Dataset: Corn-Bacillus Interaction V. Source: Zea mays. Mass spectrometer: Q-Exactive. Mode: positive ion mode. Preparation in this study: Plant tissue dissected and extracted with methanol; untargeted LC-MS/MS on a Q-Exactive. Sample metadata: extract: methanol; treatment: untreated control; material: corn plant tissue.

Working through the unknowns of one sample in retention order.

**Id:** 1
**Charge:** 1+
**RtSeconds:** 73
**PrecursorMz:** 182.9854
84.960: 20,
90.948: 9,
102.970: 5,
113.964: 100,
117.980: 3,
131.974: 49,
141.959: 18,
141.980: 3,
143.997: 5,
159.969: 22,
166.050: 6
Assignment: Reads as inorganic or metal-containing ion.

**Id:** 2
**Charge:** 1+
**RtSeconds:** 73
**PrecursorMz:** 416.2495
84.082: 4,
86.097: 10,
89.061: 10 [C4H9O2+],
103.075: 30 [C5H11O2+],
133.088: 11,
140.070: 11,
209.138: 100 [C9H21O5+],
210.143: 6,
213.065: 3,
296.100: 21,
297.109: 4
Assignment: Tentative composition C17H38NO10+. The call may need more than this one scan.

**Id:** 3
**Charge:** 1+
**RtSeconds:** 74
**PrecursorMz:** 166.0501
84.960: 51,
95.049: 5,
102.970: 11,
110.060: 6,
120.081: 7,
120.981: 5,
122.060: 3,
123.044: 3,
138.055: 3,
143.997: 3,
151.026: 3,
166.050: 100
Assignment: Reads as calcium adduct ion (CaC2H12N3O3+).

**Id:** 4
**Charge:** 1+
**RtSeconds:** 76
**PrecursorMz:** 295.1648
81.070: 7 [C6H9+],
84.045: 23 [C4H6NO+],
86.096: 100 [C5H12N+],
87.100: 7,
102.055: 17 [C4H8NO2+],
120.081: 90 [C8H10N+],
121.084: 12,
147.076: 33 [C5H11N2O3+],
166.086: 48 [C9H12NO2+],
182.081: 9 [C9H12NO3+],
217.097: 14 [C12H13N2O2+],
231.113: 32 [C13H15N2O2+],
232.928: 18,
245.226: 10,
249.123: 7 [C13H17N2O3+],
250.938: 14,
277.118: 26,
278.120: 6
Assignment: Tentatively H-Leu-Tyr-OH, CC(C)CC(N)C(=O)NC(Cc1ccc(O)cc1)C(=O)O or a related isomer (C15H22N2O4, [M+H]+). Likely class: Carboxylic acids and derivatives.
Ranked candidates for C15H22N2O4 [M+H]+: 50% H-Leu-Tyr-OH, CC(C)CC(N)C(=O)NC(Cc1ccc(O)cc1)C(=O)O; 11% Ile-Tyr, CCC(C)C(N)C(=O)NC(Cc1ccc(O)cc1)C(=O)O; 39% something else

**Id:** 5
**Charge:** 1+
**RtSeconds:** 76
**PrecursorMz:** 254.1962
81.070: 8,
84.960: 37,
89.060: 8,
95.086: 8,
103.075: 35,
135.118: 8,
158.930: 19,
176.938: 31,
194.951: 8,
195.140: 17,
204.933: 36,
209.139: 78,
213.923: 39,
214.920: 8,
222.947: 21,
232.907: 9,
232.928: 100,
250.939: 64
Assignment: Tentative composition C11H28NO5+. A better scan would help confirm this. Much of the strong signal is not assigned to this ion.

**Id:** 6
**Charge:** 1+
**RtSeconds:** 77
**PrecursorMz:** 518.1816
76.023: 45 [C2H6NS+],
84.045: 10 [C4H6NO+],
130.051: 5,
140.070: 10 [C7H10NO2+],
144.014: 10 [CH6NO7+],
149.060: 28 [C9H9O2+],
162.022: 57 [C5H8NO3S+],
167.070: 80 [C9H11O3+],
168.076: 11,
179.049: 100,
180.053: 8,
181.086: 66 [C10H13O3+],
182.092: 11,
211.097: 96 [C11H15O4+],
212.104: 11 [C9H14N3O3+],
233.059: 32,
308.091: 73,
309.099: 14
Assignment: Likely formula C21H31N3O10S ([M+H]+, ion C21H32N3O10S+).
Ranked candidates for C21H31N3O10S [M+H]+: 22% COc1cc(C(CCO)SCC(NC(=O)CCC(N)C(=O)O)C(=O)NCC(=O)O)cc(OC)c1O (in silico); 78% something else

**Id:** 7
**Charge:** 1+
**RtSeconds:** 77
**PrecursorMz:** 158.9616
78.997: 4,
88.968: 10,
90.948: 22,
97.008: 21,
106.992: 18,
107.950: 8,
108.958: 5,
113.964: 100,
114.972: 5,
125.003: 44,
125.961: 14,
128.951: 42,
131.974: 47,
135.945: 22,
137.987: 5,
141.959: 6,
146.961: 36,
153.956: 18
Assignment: Reads as inorganic or metal-containing ion.

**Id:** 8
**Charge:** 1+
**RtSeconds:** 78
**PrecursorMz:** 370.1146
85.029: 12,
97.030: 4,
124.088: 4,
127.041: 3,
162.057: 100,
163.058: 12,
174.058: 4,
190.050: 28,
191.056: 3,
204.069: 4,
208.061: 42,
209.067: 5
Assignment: Likely formula C16H19NO9 ([M+H]+, ion C16H20NO9+). Much of the strong signal is not assigned to this ion.

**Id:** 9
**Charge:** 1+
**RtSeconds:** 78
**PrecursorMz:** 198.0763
88.968: 5,
100.076: 11 [C5H10NO+],
106.992: 5,
123.044: 11 [C7H7O2+],
125.003: 13,
128.951: 32,
135.947: 9,
140.048: 6,
140.071: 100 [C7H10NO2+],
141.074: 10,
146.961: 20,
150.055: 5 [C8H8NO2+],
153.956: 8,
158.005: 7,
158.964: 13,
174.985: 11,
176.983: 9,
198.076: 15 [precursor]
Assignment: Likely formula C9H11NO4 ([M+H]+, ion C9H12NO4+). A better scan would help confirm this.
Ranked candidates for C9H11NO4 [M+H]+: 15% 2-hydroxy-N-(2-hydroxy-4-methoxyphenyl)acetamide, COc1ccc(NC(=O)CO)c(O)c1; 85% something else

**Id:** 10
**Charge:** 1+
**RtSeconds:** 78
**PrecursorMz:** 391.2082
86.096: 13 [C5H12N+],
116.071: 19 [C5H10NO2+],
138.055: 10 [C7H8NO2+],
149.023: 100 [C8H5O3+],
150.027: 10,
164.107: 15 [C10H14NO+],
167.034: 10 [C8H7O4+],
212.055: 11 [C9H10NO5+],
212.128: 11 [C11H18NO3+],
229.155: 16 [C11H21N2O3+],
230.043: 9,
230.139: 42 [C11H20NO4+],
307.165: 79 [C16H23N2O4+],
308.168: 17,
309.181: 10 [C16H25N2O4+],
355.187: 67 [C17H27N2O6+],
356.189: 15,
373.197: 14 [C17H29N2O7+]
Assignment: Likely formula C17H30N2O8 ([M+H]+, ion C17H31N2O8+). Likely class: Carboxylic acids and derivatives. A better scan would help confirm this.
Ranked candidates for C17H30N2O8 [M+H]+: 12% CC(C)CC(NCC(=O)C(O)C(O)C(O)CO)C(=O)N1CCCC1C(=O)O (in silico); 88% something else

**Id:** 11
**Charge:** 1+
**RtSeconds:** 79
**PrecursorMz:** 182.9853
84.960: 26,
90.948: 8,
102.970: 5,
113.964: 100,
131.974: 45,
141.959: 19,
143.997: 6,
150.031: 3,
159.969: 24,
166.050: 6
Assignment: Reads as inorganic or metal-containing ion.

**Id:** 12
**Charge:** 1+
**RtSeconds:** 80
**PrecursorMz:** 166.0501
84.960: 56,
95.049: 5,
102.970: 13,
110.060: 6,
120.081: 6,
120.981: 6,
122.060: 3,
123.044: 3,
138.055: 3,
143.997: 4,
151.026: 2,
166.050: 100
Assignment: Reads as calcium adduct ion (CaC2H12N3O3+).

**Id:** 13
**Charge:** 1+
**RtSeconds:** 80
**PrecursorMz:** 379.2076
81.034: 7 [C5H5O+],
86.097: 37 [C5H12N+],
104.072: 10,
120.082: 10,
164.107: 28 [C10H14NO+],
182.081: 16 [C9H12NO3+],
196.133: 16 [C11H18NO2+],
212.128: 15 [C11H18NO3+],
217.155: 16 [C10H21N2O3+],
230.103: 15 [C10H16NO5+],
230.138: 31 [C11H20NO4+],
295.134: 5,
295.165: 100 [C15H23N2O4+],
296.168: 24,
325.175: 15 [C16H25N2O5+],
343.187: 60 [C16H27N2O6+],
344.190: 18,
361.196: 15 [C16H29N2O7+]
Assignment: Tentative composition C16H31N2O8+.

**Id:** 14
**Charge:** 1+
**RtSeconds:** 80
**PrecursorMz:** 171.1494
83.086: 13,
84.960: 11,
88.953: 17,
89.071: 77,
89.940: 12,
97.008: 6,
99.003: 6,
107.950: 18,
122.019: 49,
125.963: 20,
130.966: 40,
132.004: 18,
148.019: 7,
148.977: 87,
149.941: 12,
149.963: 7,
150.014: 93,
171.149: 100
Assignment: Tentative composition C9H19N2O+. A better scan would help confirm this. Much of the strong signal is not assigned to this ion.

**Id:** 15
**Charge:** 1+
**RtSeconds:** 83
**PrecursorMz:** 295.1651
86.097: 100 [C5H12N+],
87.100: 6,
117.091: 3,
120.081: 6 [C8H10N+],
136.076: 9 [C8H10NO+],
165.057: 6,
182.081: 15 [C9H12NO3+],
232.928: 8,
250.939: 6,
295.165: 5 [precursor]
Assignment: [M+H]+ of C15H22N2O4; probably H-Leu-Tyr-OH, CC(C)CC(N)C(=O)NC(Cc1ccc(O)cc1)C(=O)O or a near isomer. Likely class: Carboxylic acids and derivatives.
Ranked candidates for C15H22N2O4 [M+H]+: 21% H-Leu-Tyr-OH, CC(C)CC(N)C(=O)NC(Cc1ccc(O)cc1)C(=O)O; 14% Ile-Tyr, CCC(C)C(N)C(=O)NC(Cc1ccc(O)cc1)C(=O)O; 65% something else

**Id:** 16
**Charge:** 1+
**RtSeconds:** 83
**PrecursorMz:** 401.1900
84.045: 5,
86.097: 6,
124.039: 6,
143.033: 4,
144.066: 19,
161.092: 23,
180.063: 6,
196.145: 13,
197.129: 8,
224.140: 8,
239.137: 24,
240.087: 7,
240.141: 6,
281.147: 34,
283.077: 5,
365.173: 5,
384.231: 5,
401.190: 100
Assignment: Neutral losses: C6H10O5 to 239.137. Low-mass fragments fit 144.066 C6H10NO3+, 86.097 C5H12N+, 84.045 C4H6NO+. Possible markers: 86.097 (leucine or isoleucine immonium), 84.045 (glutamate or glutamine fragment).

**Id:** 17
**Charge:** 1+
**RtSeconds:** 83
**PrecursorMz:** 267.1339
110.072: 5,
119.049: 8 [C8H7O+],
120.067: 8,
120.081: 52 [C8H10N+],
136.076: 73 [C8H10NO+],
137.060: 19 [C8H9O2+],
137.080: 9,
147.046: 8,
179.070: 63 [C10H11O3+],
180.074: 11,
196.097: 100 [C10H14NO3+],
197.101: 13,
207.116: 11,
267.137: 8 [precursor]
Assignment: Likely formula C13H18N2O4 ([M+H]+, ion C13H19N2O4+). Likely class: Carboxylic acids and derivatives.
Ranked candidates for C13H18N2O4 [M+H]+: 30% COC(=O)C(Cc1ccc(O)cc1)NC(=O)C(C)N; 70% something else

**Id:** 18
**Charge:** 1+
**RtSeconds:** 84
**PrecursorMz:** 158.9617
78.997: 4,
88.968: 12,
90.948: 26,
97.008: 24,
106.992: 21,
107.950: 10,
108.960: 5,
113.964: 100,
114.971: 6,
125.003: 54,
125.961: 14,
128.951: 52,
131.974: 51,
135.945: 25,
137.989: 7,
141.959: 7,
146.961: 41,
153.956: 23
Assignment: Reads as inorganic or metal-containing ion.

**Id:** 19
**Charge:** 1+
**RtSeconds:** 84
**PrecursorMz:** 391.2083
86.097: 21 [C5H12N+],
116.071: 34 [C5H10NO2+],
149.023: 96 [C8H5O3+],
150.027: 8,
164.107: 24 [C10H14NO+],
170.081: 9 [C8H12NO3+],
210.113: 8 [C11H16NO3+],
212.128: 13 [C11H18NO3+],
229.155: 20 [C11H21N2O3+],
230.043: 18 [C9H10O7+•],
230.139: 71 [C11H20NO4+],
231.142: 10,
307.164: 100 [C16H23N2O4+],
308.168: 20,
337.177: 8 [C17H25N2O5+],
355.187: 91 [C17H27N2O6+],
356.190: 21,
373.197: 23 [C17H29N2O7+]
Assignment: Likely formula C17H30N2O8 ([M+H]+, ion C17H31N2O8+). Likely class: Carboxylic acids and derivatives. A better scan would help confirm this.
Ranked candidates for C17H30N2O8 [M+H]+: 13% CC(C)CC(NCC(=O)C(O)C(O)C(O)CO)C(=O)N1CCCC1C(=O)O (in silico); 87% something else

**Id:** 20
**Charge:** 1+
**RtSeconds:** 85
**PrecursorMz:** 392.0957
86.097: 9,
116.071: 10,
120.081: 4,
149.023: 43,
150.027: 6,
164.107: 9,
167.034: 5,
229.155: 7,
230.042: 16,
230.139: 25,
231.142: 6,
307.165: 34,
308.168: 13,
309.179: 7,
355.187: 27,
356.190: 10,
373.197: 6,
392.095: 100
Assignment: Composition C16H19NNaO9+; not identified further. Another ion of the same compound would help confirm this.

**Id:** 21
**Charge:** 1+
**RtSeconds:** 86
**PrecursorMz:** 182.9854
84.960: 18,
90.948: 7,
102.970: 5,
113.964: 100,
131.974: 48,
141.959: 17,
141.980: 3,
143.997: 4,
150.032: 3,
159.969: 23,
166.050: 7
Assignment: Reads as inorganic or metal-containing ion.

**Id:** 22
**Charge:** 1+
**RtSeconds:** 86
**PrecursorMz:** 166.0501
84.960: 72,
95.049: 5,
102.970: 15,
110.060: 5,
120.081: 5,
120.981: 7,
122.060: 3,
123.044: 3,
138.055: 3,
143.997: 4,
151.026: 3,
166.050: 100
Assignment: Reads as calcium adduct ion (CaC2H12N3O3+).

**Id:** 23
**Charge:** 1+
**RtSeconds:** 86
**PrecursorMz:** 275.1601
84.045: 11 [C4H6NO+],
86.097: 77 [C5H12N+],
87.100: 5,
102.055: 6 [C4H8NO2+],
132.044: 8 [C8H6NO+],
144.066: 42 [C6H10NO3+],
145.069: 3,
146.060: 9 [C9H8NO+],
162.076: 83 [C6H12NO4+],
163.080: 7,
190.086: 35 [C11H12NO2+],
218.081: 100,
275.160: 12 [precursor]
Assignment: Likely formula C12H22N2O5 ([M+H]+, ion C12H23N2O5+). Likely class: Carboxylic acids and derivatives.

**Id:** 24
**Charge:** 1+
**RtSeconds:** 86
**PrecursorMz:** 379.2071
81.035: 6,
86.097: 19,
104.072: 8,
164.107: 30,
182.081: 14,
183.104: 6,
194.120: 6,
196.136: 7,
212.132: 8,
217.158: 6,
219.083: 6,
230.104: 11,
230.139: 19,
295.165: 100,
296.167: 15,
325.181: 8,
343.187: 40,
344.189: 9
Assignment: Neutral losses: 2 H2O to 343.187. Low-mass fragments fit 104.072 C4H10NO2+, 86.097 C5H12N+, 81.035 C5H5O+. Possible markers: 86.097 (leucine or isoleucine immonium).

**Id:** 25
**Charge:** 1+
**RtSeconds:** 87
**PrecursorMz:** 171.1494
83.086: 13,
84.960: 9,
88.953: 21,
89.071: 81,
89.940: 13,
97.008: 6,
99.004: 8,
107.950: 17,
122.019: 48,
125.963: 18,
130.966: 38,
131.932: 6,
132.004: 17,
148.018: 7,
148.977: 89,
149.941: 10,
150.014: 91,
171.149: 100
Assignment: Tentative composition C9H19N2O+. A better scan would help confirm this. Much of the strong signal is not assigned to this ion.
